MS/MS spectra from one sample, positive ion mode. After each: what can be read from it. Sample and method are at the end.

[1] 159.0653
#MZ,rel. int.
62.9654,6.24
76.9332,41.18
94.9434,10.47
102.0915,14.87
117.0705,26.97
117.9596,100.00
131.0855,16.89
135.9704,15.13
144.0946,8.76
Reads as inorganic or metal-containing ion. This scan alone may not settle the call. (p = 0.78). Eluted at 332 s.

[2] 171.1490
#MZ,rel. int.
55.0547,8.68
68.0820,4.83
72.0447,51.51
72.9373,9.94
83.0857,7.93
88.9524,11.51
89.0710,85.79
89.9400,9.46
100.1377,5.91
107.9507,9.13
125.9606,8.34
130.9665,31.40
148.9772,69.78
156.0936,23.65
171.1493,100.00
Tentatively 3-Cyclohexyl-1,1-dimethylurea, CN(C)C(=O)NC1CCCCC1 or a related isomer (C9H18N2O, [M+H]+). Eluted at 357 s.

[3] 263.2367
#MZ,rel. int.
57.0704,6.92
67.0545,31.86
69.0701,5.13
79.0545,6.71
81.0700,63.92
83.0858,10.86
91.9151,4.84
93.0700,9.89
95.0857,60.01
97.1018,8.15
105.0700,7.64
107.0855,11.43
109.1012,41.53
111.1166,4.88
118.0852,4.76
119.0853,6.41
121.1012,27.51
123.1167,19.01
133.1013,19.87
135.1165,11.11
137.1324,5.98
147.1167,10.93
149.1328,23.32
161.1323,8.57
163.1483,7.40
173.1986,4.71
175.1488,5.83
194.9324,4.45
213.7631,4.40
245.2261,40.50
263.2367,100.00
Ion formula C18H31O+; adduct and structure open. Likely class: Fatty Acyls. (p = 1.00). Eluted at 360 s.
Peak formulas, by exact mass: 263.2367: precursor | 245.2261: C18H29+ (loss of H2O) | 175.1488: C13H19+ (loss of C5H12O) | 163.1483: C12H19+ (loss of C6H12O) | 161.1323: C12H17+ (loss of C6H14O) | 149.1328: C11H17+ (loss of C7H14O) | 147.1167: C11H15+ (loss of C7H16O) | 137.1324: C10H17+ (loss of C8H14O) | 135.1165: C10H15+ (loss of C8H16O) | 133.1013: C10H13+ (loss of C8H18O) | 123.1167: C9H15+ (loss of C9H16O) | 121.1012: C9H13+ (loss of C9H18O) | 119.0853: C9H11+ (loss of C9H20O) | 111.1166: C8H15+ (loss of C10H16O) | 109.1012: C8H13+ (loss of C10H18O) | 107.0855: C8H11+ (loss of C10H20O) | 105.0700: C8H9+ (loss of C10H22O) | 97.1018: C7H13+ (loss of C11H18O) | 95.0857: C7H11+ (loss of C11H20O) | 93.0700: C7H9+ (loss of C11H22O) | 83.0858: C6H11+ (loss of C12H20O) | 81.0700: C6H9+ (loss of C12H22O) | 79.0545: C6H7+ (loss of C12H24O) | 69.0701: C5H9+ (loss of C13H22O) | 67.0545: C5H7+ (loss of C13H24O) | 57.0704: C4H9+

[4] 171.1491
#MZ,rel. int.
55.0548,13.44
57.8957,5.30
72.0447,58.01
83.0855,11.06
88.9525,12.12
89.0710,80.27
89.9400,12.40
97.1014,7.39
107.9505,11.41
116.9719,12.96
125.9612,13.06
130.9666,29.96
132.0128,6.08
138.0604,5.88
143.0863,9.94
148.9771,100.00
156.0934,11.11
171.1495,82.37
Best ion formula, uncertain: C9H19N2O+. Eluted at 327 s.

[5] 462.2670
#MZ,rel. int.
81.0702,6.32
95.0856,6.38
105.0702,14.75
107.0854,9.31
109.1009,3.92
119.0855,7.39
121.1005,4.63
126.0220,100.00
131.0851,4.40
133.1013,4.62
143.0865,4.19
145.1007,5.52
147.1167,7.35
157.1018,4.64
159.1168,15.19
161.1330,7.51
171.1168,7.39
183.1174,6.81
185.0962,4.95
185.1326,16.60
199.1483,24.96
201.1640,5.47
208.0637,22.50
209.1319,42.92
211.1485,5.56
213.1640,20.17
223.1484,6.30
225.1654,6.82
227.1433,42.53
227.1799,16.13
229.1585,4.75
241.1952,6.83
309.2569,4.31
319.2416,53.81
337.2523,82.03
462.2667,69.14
Best ion formula, uncertain: C26H40NO4S+. (p = 0.64). Eluted at 330 s.
Peak formulas, by exact mass: 462.2667: precursor | 337.2523: C24H33O+ (loss of C2H7NO3S) | 319.2416: C24H31+ (loss of C2H9NO4S) | 309.2569: C23H33+ (loss of C3H7NO4S) | 241.1952: C18H25+ | 229.1585: C16H21O+ | 227.1799: C17H23+ | 227.1433: C16H19O+ | 223.1484: C17H19+ | 213.1640: C16H21+ | 211.1485: C16H19+ | 209.1319: C16H17+ | 208.0637: C7H14NO4S+ | 201.1640: C15H21+ | 199.1483: C15H19+ | 185.1326: C14H17+ | 185.0962: C13H13O+ | 183.1174: C14H15+ | 171.1168: C13H15+ | 161.1330: C12H17+ | 159.1168: C12H15+ | 157.1018: C12H13+ | 147.1167: C11H15+ | 145.1007: C11H13+ | 143.0865: C11H11+ | 133.1013: C10H13+ | 131.0851: C10H11+ | 126.0220: C2H8NO3S+ | 121.1005: C9H13+ | 119.0855: C9H11+ | 107.0854: C8H11+ | 105.0702: C8H9+ | 95.0856: C7H11+ | 81.0702: C6H9+

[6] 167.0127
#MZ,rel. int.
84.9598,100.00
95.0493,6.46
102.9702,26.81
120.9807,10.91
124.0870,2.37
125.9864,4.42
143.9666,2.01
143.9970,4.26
Reads as inorganic or metal-containing ion. (p = 0.80). Eluted at 339 s.

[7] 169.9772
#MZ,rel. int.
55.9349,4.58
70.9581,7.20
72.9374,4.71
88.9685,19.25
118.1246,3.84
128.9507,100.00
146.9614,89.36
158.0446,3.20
Reads as inorganic or metal-containing ion. (p = 0.80). Eluted at 327 s.

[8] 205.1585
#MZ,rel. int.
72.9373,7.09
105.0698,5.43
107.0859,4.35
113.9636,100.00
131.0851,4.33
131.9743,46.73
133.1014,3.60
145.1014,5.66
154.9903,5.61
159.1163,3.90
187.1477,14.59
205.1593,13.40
Ion formula C14H21O+; adduct and structure open. Much of the strong signal is not assigned to this ion. Eluted at 328 s.

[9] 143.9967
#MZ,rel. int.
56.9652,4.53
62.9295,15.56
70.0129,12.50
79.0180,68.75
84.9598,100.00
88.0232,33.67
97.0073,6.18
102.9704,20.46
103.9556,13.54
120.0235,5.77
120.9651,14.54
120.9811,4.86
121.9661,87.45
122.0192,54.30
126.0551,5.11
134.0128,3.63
Reads as inorganic or metal-containing ion. This scan alone may not settle the call. (p = 0.78). Eluted at 341 s.

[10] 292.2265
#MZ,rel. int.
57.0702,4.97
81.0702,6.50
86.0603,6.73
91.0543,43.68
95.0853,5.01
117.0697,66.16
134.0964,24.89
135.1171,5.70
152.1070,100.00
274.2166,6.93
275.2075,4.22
[M+H]+ of C18H29NO2; best candidate, uncertain: N-(1-hydroxy-3-phenylpropan-2-yl)nonanamide, CCCCCCCCC(=O)NC(CO)Cc1ccccc1. Likely class: Benzene and substituted derivatives. (p = 0.65). Eluted at 337 s.
Ranked candidates for C18H29NO2 [M+H]+: N-(1-hydroxy-3-phenylpropan-2-yl)nonanamide, CCCCCCCCC(=O)NC(CO)Cc1ccccc1 0.65 | none of these 0.35
Peak formulas, by exact mass: 274.2166: C18H28NO+ (loss of H2O) | 152.1070: C9H14NO+ (loss of C9H16O) | 135.1171: C10H15+ (loss of C8H15NO2) | 134.0964: C9H12N+ (loss of C9H18O2) | 117.0697: C9H9+ (loss of C9H21NO2) | 95.0853: C7H11+ (loss of C11H19NO2) | 91.0543: C7H7+ | 86.0603: C4H8NO+ | 81.0702: C6H9+ | 57.0702: C4H9+

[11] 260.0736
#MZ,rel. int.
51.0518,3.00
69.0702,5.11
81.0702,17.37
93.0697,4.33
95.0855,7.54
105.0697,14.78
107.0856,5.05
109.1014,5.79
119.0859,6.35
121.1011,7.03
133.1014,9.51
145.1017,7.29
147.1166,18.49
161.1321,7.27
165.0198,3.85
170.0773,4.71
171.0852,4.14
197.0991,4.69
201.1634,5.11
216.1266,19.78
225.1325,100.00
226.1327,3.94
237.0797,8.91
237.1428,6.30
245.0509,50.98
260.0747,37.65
Ion formula C14H14NO2S+; adduct and structure open. This scan alone may not settle the call. Much of the strong signal is not assigned to this ion. Eluted at 344 s.

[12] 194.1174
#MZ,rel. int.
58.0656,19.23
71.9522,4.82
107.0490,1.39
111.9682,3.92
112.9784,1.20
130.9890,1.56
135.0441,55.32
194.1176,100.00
Ion C11H16NO2+, likely [M]+ of C11H16NO2; structure open. This scan alone may not settle the call. (p = 0.76). Eluted at 342 s.
Ranked candidates for C11H16NO2 [M]+: (4-carboxyphenyl)methyl-trimethylazanium, C[N+](C)(C)Cc1ccc(C(=O)O)cc1 0.43 | (3-carboxyphenyl)methyl-trimethylazanium, C[N+](C)(C)Cc1cccc(C(=O)O)c1 0.03 | none of these 0.54
Peak formulas, by exact mass: 194.1176: precursor | 135.0441: C8H7O2+ (loss of C3H9N) | 58.0656: C3H8N+ (loss of C8H8O2)

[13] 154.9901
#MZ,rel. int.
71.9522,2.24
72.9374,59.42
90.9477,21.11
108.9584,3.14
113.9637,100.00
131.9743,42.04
Reads as inorganic or metal-containing ion. (p = 0.80). Eluted at 340 s.

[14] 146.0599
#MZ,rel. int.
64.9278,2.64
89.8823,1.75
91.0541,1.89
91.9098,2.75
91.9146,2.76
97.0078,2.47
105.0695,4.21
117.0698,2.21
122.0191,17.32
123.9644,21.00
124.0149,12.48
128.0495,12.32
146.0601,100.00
Ion formula C9H8NO+; adduct and structure open. Eluted at 356 s.

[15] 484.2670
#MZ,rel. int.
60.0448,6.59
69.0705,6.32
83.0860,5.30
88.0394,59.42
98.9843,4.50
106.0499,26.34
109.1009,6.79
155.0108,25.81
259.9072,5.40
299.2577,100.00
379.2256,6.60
A weak lead: LPS 15:0, C21H42NO9P, [M+H]+. (p = 0.58). Eluted at 342 s.
Peak formulas, by exact mass: 379.2256: C18H36O6P+ (loss of C3H7NO3) | 299.2577: C18H35O3+ (loss of C3H8NO6P) | 155.0108: C3H8O5P+ | 109.1009: C8H13+ | 106.0499: C3H8NO3+ | 98.9843: H4O4P+ | 88.0394: C3H6NO2+ | 83.0860: C6H11+ | 69.0705: C5H9+ | 60.0448: C2H6NO+

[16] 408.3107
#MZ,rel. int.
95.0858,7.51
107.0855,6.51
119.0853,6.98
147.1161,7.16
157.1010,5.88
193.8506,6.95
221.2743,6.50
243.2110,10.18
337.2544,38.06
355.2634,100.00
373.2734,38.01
Likely 7alpha-hydroxy-3-oxo-5beta-cholan-24-oate, CC(CCC(=O)O)C1CCC2C3C(O)CC4CC(=O)CCC4(C)C3CCC12C or a close isomer (C24H38O4, [M+NH4]+). (p = 0.82). Eluted at 348 s.
Ranked candidates for C24H38O4 [M+NH4]+: 12alpha-hydroxy-3-oxo-5beta-cholan-24-oate, CC(CCC(=O)O)C1CCC2C3CCC4CC(=O)CCC4(C)C3CC(O)C12C 0.28 | 7alpha-hydroxy-3-oxo-5beta-cholan-24-oate, CC(CCC(=O)O)C1CCC2C3C(O)CC4CC(=O)CCC4(C)C3CCC12C 0.21 | CC(CCC(=O)O)C1CCC2C3CC(=O)C4CC(O)CCC4(C)C3CCC12C 0.03 | none of these 0.48
Peak formulas, by exact mass: 373.2734: C24H37O3+ (loss of H2O + NH3) | 355.2634: C24H35O2+ (loss of 2 H2O + NH3) | 243.2110: C18H27+ (loss of C6H15NO4) | 157.1010: C12H13+ | 147.1161: C11H15+ | 119.0853: C9H11+ | 107.0855: C8H11+ | 95.0858: C7H11+

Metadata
Source: Mus musculus
Instrument: Q Exactive
Preparation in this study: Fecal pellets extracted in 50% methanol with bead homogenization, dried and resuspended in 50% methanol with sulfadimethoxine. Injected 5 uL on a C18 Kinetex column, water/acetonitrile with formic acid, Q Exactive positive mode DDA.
Setting: chronic disruption of rhythms
Time: day -1
Method: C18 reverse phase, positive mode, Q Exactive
Strain: C57BL/6N
Treatment: vehicle (borate-buffered saline)
Material: feces
Latitude and longitude as deposited: 40.10 N, 107.25 W
Social defeat: SD
Dataset: ONR Primary - Stool
